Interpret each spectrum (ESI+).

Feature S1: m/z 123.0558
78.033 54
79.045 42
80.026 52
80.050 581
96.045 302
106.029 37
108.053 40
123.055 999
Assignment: Likely Nicotinamide, NC(=O)c1cccnc1 (C6H6N2O, [M+H]+). A better scan would help confirm this. Estimated probability 0.83. tR 81 s.
Chance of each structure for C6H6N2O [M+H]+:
- Nicotinamide, NC(=O)c1cccnc1, p=0.83
- not listed, p=0.17
Peak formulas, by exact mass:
- 78.033 = C5H4N+
- 80.050 = C5H6N+
- 96.045 = C5H6NO+
- 106.029 = C6H4NO+
- 123.055 = C6H7N2O+ precursor

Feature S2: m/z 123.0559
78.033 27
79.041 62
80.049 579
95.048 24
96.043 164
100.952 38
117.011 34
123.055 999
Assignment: Likely Nicotinamide, NC(=O)c1cccnc1 (C6H6N2O, [M+H]+). Class: Pyridines and derivatives. A better scan would help confirm this. Estimated probability 0.82. tR 82 s.
Chance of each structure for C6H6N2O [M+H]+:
- Nicotinamide, NC(=O)c1cccnc1, p=0.82
- not listed, p=0.18
Peak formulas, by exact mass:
- 78.033 = C5H4N+
- 80.049 = C5H6N+
- 96.043 = C5H6NO+
- 123.055 = C6H7N2O+ precursor

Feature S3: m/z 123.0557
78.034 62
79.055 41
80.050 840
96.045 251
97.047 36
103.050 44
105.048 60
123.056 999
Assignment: Likely Nicotinamide, NC(=O)c1cccnc1 (C6H6N2O, [M+H]+). Class: Pyridines and derivatives. Estimated probability 0.88. tR 83 s.
Chance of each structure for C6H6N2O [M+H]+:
- Nicotinamide, NC(=O)c1cccnc1, p=0.88
- not listed, p=0.12
Peak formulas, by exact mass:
- 78.034 = C5H4N+
- 80.050 = C5H6N+
- 96.045 = C5H6NO+
- 123.056 = C6H7N2O+ precursor

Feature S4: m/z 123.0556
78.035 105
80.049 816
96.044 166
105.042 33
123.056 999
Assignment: Likely Nicotinamide, NC(=O)c1cccnc1 (C6H6N2O, [M+H]+). Class: Pyridines and derivatives. Estimated probability 0.90. tR 84 s.
Chance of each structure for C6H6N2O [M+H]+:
- Nicotinamide, NC(=O)c1cccnc1, p=0.90
- not listed, p=0.10
Peak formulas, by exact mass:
- 78.035 = C5H4N+
- 80.049 = C5H6N+
- 96.044 = C5H6NO+
- 123.056 = C6H7N2O+ precursor

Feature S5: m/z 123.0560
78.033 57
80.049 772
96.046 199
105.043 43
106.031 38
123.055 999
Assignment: Likely Nicotinamide, NC(=O)c1cccnc1 (C6H6N2O, [M+H]+). Class: Pyridines and derivatives. A better scan would help confirm this. Estimated probability 0.81. tR 85 s.
Chance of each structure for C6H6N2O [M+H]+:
- Nicotinamide, NC(=O)c1cccnc1, p=0.81
- not listed, p=0.19
Peak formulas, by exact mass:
- 78.033 = C5H4N+
- 80.049 = C5H6N+
- 96.046 = C5H6NO+
- 105.043 = C6H5N2+
- 106.031 = C6H4NO+
- 123.055 = C6H7N2O+ precursor

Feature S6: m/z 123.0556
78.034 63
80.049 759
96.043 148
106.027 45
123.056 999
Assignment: Likely Nicotinamide, NC(=O)c1cccnc1 (C6H6N2O, [M+H]+). Class: Pyridines and derivatives. Estimated probability 0.90. tR 85 s.
Chance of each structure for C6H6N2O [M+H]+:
- Nicotinamide, NC(=O)c1cccnc1, p=0.90
- not listed, p=0.10
Peak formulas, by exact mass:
- 78.034 = C5H4N+
- 80.049 = C5H6N+
- 96.043 = C5H6NO+
- 106.027 = C6H4NO+
- 123.056 = C6H7N2O+ precursor

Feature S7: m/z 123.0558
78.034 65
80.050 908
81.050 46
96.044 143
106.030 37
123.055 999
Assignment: Likely Nicotinamide, NC(=O)c1cccnc1 (C6H6N2O, [M+H]+). Class: Pyridines and derivatives. Estimated probability 0.90. tR 86 s.
Chance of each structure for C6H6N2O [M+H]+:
- Nicotinamide, NC(=O)c1cccnc1, p=0.90
- not listed, p=0.10
Peak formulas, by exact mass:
- 78.034 = C5H4N+
- 80.050 = C5H6N+
- 96.044 = C5H6NO+
- 106.030 = C6H4NO+
- 123.055 = C6H7N2O+ precursor

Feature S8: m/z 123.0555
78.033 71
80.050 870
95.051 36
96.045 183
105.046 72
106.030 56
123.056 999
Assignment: Likely Nicotinamide, NC(=O)c1cccnc1 (C6H6N2O, [M+H]+). Class: Pyridines and derivatives. Estimated probability 0.90. tR 88 s.
Chance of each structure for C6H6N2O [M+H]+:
- Nicotinamide, NC(=O)c1cccnc1, p=0.90
- not listed, p=0.10
Peak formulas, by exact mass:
- 78.033 = C5H4N+
- 80.050 = C5H6N+
- 96.045 = C5H6NO+
- 105.046 = C6H5N2+
- 106.030 = C6H4NO+
- 123.056 = C6H7N2O+ precursor

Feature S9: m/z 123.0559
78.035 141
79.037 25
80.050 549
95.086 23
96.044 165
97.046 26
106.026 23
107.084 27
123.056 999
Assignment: Likely Nicotinamide, NC(=O)c1cccnc1 (C6H6N2O, [M+H]+). Estimated probability 0.89. tR 90 s.
Chance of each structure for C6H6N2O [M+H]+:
- Nicotinamide, NC(=O)c1cccnc1, p=0.89
- not listed, p=0.11
Peak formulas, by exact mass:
- 78.035 = C5H4N+
- 80.050 = C5H6N+
- 96.044 = C5H6NO+
- 123.056 = C6H7N2O+ precursor

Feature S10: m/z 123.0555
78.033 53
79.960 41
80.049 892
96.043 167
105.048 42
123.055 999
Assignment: Likely Nicotinamide, NC(=O)c1cccnc1 (C6H6N2O, [M+H]+). Class: Pyridines and derivatives. Estimated probability 0.89. tR 91 s.
Chance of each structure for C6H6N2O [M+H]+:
- Nicotinamide, NC(=O)c1cccnc1, p=0.89
- not listed, p=0.11
Peak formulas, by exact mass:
- 78.033 = C5H4N+
- 80.049 = C5H6N+
- 96.043 = C5H6NO+
- 123.055 = C6H7N2O+ precursor

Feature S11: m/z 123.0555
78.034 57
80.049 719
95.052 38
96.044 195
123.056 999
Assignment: Likely Nicotinamide, NC(=O)c1cccnc1 (C6H6N2O, [M+H]+). Class: Pyridines and derivatives. Estimated probability 0.89. tR 92 s.
Chance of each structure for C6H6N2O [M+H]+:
- Nicotinamide, NC(=O)c1cccnc1, p=0.89
- not listed, p=0.11
Peak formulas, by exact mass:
- 78.034 = C5H4N+
- 80.049 = C5H6N+
- 96.044 = C5H6NO+
- 123.056 = C6H7N2O+ precursor

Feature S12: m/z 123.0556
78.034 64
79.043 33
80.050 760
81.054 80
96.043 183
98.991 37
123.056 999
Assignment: Likely Nicotinamide, NC(=O)c1cccnc1 (C6H6N2O, [M+H]+). Estimated probability 0.90. tR 93 s.
Chance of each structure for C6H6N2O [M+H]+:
- Nicotinamide, NC(=O)c1cccnc1, p=0.90
- not listed, p=0.10
Peak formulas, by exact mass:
- 78.034 = C5H4N+
- 80.050 = C5H6N+
- 96.043 = C5H6NO+
- 123.056 = C6H7N2O+ precursor

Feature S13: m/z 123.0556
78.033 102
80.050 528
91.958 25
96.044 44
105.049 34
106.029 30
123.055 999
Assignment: Likely Nicotinamide, NC(=O)c1cccnc1 (C6H6N2O, [M+H]+). Estimated probability 0.89. tR 93 s.
Chance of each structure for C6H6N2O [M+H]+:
- Nicotinamide, NC(=O)c1cccnc1, p=0.89
- not listed, p=0.11
Peak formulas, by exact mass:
- 78.033 = C5H4N+
- 80.050 = C5H6N+
- 96.044 = C5H6NO+
- 106.029 = C6H4NO+
- 123.055 = C6H7N2O+ precursor

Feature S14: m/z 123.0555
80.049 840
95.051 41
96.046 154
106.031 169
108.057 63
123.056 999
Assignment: [M+H]+ of C6H6N2O; probably Nicotinamide, NC(=O)c1cccnc1 or a near isomer. Estimated probability 0.76. tR 94 s.
Chance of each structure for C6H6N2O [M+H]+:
- Nicotinamide, NC(=O)c1cccnc1, p=0.45
- not listed, p=0.55
Peak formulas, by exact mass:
- 80.049 = C5H6N+
- 96.046 = C5H6NO+
- 106.031 = C6H4NO+
- 123.056 = C6H7N2O+ precursor

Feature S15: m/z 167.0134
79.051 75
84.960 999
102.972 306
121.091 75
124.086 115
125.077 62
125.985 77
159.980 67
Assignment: Probably not a sample metabolite as such: calcium adduct ion, CaC5H7N2O2+. Estimated probability 0.89. tR 95 s.

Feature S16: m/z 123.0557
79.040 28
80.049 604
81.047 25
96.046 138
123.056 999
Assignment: Likely Nicotinamide, NC(=O)c1cccnc1 (C6H6N2O, [M+H]+). Class: Pyridines and derivatives. A better scan would help confirm this. Estimated probability 0.83. tR 96 s.
Chance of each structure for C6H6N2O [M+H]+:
- Nicotinamide, NC(=O)c1cccnc1, p=0.83
- not listed, p=0.17
Peak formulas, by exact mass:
- 80.049 = C5H6N+
- 96.046 = C5H6NO+
- 123.056 = C6H7N2O+ precursor

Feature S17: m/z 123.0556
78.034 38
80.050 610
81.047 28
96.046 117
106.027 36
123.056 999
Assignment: Likely Nicotinamide, NC(=O)c1cccnc1 (C6H6N2O, [M+H]+). Class: Pyridines and derivatives. Estimated probability 0.89. tR 97 s.
Chance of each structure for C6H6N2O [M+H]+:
- Nicotinamide, NC(=O)c1cccnc1, p=0.89
- not listed, p=0.11
Peak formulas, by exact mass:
- 78.034 = C5H4N+
- 80.050 = C5H6N+
- 96.046 = C5H6NO+
- 123.056 = C6H7N2O+ precursor

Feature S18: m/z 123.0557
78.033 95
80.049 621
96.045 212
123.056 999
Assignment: Likely Nicotinamide, NC(=O)c1cccnc1 (C6H6N2O, [M+H]+). Estimated probability 0.90. tR 100 s.
Chance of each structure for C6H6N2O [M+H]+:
- Nicotinamide, NC(=O)c1cccnc1, p=0.90
- not listed, p=0.10
Peak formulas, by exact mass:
- 78.033 = C5H4N+
- 80.049 = C5H6N+
- 96.045 = C5H6NO+
- 123.056 = C6H7N2O+ precursor

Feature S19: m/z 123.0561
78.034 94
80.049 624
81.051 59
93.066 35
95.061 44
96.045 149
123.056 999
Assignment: Likely Nicotinamide, NC(=O)c1cccnc1 (C6H6N2O, [M+H]+). A better scan would help confirm this. Estimated probability 0.75. tR 101 s.
Chance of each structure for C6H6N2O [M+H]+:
- Nicotinamide, NC(=O)c1cccnc1, p=0.75
- not listed, p=0.25
Peak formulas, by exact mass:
- 78.034 = C5H4N+
- 80.049 = C5H6N+
- 95.061 = C5H7N2+
- 96.045 = C5H6NO+
- 123.056 = C6H7N2O+ precursor

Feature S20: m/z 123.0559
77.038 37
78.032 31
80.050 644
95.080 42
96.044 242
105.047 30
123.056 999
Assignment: Likely Nicotinamide, NC(=O)c1cccnc1 (C6H6N2O, [M+H]+). Estimated probability 0.88. tR 102 s.
Chance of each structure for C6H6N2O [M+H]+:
- Nicotinamide, NC(=O)c1cccnc1, p=0.88
- not listed, p=0.12
Peak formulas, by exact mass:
- 78.032 = C5H4N+
- 80.050 = C5H6N+
- 96.044 = C5H6NO+
- 123.056 = C6H7N2O+ precursor

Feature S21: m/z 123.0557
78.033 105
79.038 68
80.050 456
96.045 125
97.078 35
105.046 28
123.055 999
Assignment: Likely Nicotinamide, NC(=O)c1cccnc1 (C6H6N2O, [M+H]+). Class: Pyridines and derivatives. Estimated probability 0.90. tR 103 s.
Chance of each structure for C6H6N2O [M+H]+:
- Nicotinamide, NC(=O)c1cccnc1, p=0.90
- not listed, p=0.10
Peak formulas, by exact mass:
- 78.033 = C5H4N+
- 80.050 = C5H6N+
- 96.045 = C5H6NO+
- 105.046 = C6H5N2+
- 123.055 = C6H7N2O+ precursor

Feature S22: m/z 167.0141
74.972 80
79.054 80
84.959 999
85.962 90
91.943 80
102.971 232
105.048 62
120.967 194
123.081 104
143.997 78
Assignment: Likely inorganic or metal-containing ion. A better scan would help confirm this. Estimated probability 0.59. tR 104 s.

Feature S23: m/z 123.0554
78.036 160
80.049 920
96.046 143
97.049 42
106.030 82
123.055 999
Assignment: Likely Nicotinamide, NC(=O)c1cccnc1 (C6H6N2O, [M+H]+). Class: Pyridines and derivatives. Estimated probability 0.90. tR 104 s.
Chance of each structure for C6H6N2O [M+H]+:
- Nicotinamide, NC(=O)c1cccnc1, p=0.90
- not listed, p=0.10
Peak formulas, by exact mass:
- 78.036 = C5H4N+
- 80.049 = C5H6N+
- 96.046 = C5H6NO+
- 106.030 = C6H4NO+
- 123.055 = C6H7N2O+ precursor

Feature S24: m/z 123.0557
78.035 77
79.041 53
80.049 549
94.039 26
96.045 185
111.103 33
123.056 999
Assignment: Likely Nicotinamide, NC(=O)c1cccnc1 (C6H6N2O, [M+H]+). Class: Pyridines and derivatives. Estimated probability 0.89. tR 104 s.
Chance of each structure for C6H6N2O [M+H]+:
- Nicotinamide, NC(=O)c1cccnc1, p=0.89
- not listed, p=0.11
Peak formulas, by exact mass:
- 78.035 = C5H4N+
- 80.049 = C5H6N+
- 96.045 = C5H6NO+
- 123.056 = C6H7N2O+ precursor

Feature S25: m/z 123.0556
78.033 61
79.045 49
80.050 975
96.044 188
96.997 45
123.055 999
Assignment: Likely Nicotinamide, NC(=O)c1cccnc1 (C6H6N2O, [M+H]+). Class: Pyridines and derivatives. Estimated probability 0.89. tR 105 s.
Chance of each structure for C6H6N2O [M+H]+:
- Nicotinamide, NC(=O)c1cccnc1, p=0.89
- not listed, p=0.11
Peak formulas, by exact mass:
- 78.033 = C5H4N+
- 80.050 = C5H6N+
- 96.044 = C5H6NO+
- 123.055 = C6H7N2O+ precursor

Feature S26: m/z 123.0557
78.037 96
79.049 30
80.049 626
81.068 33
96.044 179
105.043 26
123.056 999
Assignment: Likely Nicotinamide, NC(=O)c1cccnc1 (C6H6N2O, [M+H]+). Class: Pyridines and derivatives. Estimated probability 0.89. tR 106 s.
Chance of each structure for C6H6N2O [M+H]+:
- Nicotinamide, NC(=O)c1cccnc1, p=0.89
- not listed, p=0.11
Peak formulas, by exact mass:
- 80.049 = C5H6N+
- 96.044 = C5H6NO+
- 123.056 = C6H7N2O+ precursor

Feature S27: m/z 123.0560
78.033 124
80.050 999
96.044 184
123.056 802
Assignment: Likely Nicotinamide, NC(=O)c1cccnc1 (C6H6N2O, [M+H]+). Class: Pyridines and derivatives. Estimated probability 0.90. tR 107 s.
Chance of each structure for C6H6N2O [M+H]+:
- Nicotinamide, NC(=O)c1cccnc1, p=0.90
- not listed, p=0.10
Peak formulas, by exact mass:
- 78.033 = C5H4N+
- 80.050 = C5H6N+
- 96.044 = C5H6NO+
- 123.056 = C6H7N2O+ precursor

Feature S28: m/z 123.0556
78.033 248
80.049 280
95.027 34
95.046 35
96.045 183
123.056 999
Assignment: Likely Nicotinamide, NC(=O)c1cccnc1 (C6H6N2O, [M+H]+). Class: Pyridines and derivatives. Estimated probability 0.88. tR 107 s.
Chance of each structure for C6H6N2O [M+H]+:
- Nicotinamide, NC(=O)c1cccnc1, p=0.88
- not listed, p=0.12
Peak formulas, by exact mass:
- 78.033 = C5H4N+
- 80.049 = C5H6N+
- 96.045 = C5H6NO+
- 123.056 = C6H7N2O+ precursor

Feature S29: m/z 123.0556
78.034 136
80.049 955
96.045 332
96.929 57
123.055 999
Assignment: Likely Nicotinamide, NC(=O)c1cccnc1 (C6H6N2O, [M+H]+). Class: Pyridines and derivatives. Estimated probability 0.89. tR 109 s.
Chance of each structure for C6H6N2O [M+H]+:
- Nicotinamide, NC(=O)c1cccnc1, p=0.89
- not listed, p=0.11
Peak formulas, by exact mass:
- 78.034 = C5H4N+
- 80.049 = C5H6N+
- 96.045 = C5H6NO+
- 123.055 = C6H7N2O+ precursor

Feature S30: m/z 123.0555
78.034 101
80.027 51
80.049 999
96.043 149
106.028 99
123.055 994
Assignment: Likely Nicotinamide, NC(=O)c1cccnc1 (C6H6N2O, [M+H]+). Class: Pyridines and derivatives. Estimated probability 0.89. tR 110 s.
Chance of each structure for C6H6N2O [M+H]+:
- Nicotinamide, NC(=O)c1cccnc1, p=0.89
- not listed, p=0.11
Peak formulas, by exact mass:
- 78.034 = C5H4N+
- 80.049 = C5H6N+
- 96.043 = C5H6NO+
- 106.028 = C6H4NO+
- 123.055 = C6H7N2O+ precursor

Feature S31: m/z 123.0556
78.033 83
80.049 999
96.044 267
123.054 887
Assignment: Likely Nicotinamide, NC(=O)c1cccnc1 (C6H6N2O, [M+H]+). Class: Pyridines and derivatives. Estimated probability 0.89. tR 113 s.
Chance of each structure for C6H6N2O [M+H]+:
- Nicotinamide, NC(=O)c1cccnc1, p=0.89
- not listed, p=0.11
Peak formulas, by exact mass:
- 78.033 = C5H4N+
- 80.049 = C5H6N+
- 96.044 = C5H6NO+
- 123.054 = C6H7N2O+ precursor

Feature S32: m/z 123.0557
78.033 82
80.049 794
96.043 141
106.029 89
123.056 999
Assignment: Likely Nicotinamide, NC(=O)c1cccnc1 (C6H6N2O, [M+H]+). Class: Pyridines and derivatives. Estimated probability 0.89. tR 114 s.
Chance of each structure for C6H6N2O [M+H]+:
- Nicotinamide, NC(=O)c1cccnc1, p=0.89
- not listed, p=0.11
Peak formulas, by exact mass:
- 78.033 = C5H4N+
- 80.049 = C5H6N+
- 96.043 = C5H6NO+
- 106.029 = C6H4NO+
- 123.056 = C6H7N2O+ precursor

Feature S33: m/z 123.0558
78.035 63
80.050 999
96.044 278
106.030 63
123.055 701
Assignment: Likely Nicotinamide, NC(=O)c1cccnc1 (C6H6N2O, [M+H]+). Class: Pyridines and derivatives. Estimated probability 0.90. tR 117 s.
Chance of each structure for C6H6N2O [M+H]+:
- Nicotinamide, NC(=O)c1cccnc1, p=0.90
- not listed, p=0.10
Peak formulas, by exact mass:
- 78.035 = C5H4N+
- 80.050 = C5H6N+
- 96.044 = C5H6NO+
- 106.030 = C6H4NO+
- 123.055 = C6H7N2O+ precursor

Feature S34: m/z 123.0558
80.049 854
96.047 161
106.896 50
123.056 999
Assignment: Likely formula C6H6N2O ([M+H]+, ion C6H7N2O+). A better scan would help confirm this. Estimated probability 0.90. tR 117 s.
Chance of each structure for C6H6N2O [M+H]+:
- Nicotinamide, NC(=O)c1cccnc1, p=0.43
- Isonicotinamide, NC(=O)c1ccncc1, p=0.19
- not listed, p=0.38
Peak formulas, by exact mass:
- 80.049 = C5H6N+
- 123.056 = C6H7N2O+ precursor

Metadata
Organism or sample type: Mus musculus
Mass spectrometer: maXis
Preparation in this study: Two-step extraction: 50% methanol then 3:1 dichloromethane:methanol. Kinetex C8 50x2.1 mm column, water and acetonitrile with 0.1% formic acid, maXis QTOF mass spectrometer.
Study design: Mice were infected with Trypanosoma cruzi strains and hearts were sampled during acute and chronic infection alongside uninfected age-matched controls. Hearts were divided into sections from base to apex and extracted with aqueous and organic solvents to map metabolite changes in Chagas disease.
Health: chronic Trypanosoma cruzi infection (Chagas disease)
Material: heart tissue
Project: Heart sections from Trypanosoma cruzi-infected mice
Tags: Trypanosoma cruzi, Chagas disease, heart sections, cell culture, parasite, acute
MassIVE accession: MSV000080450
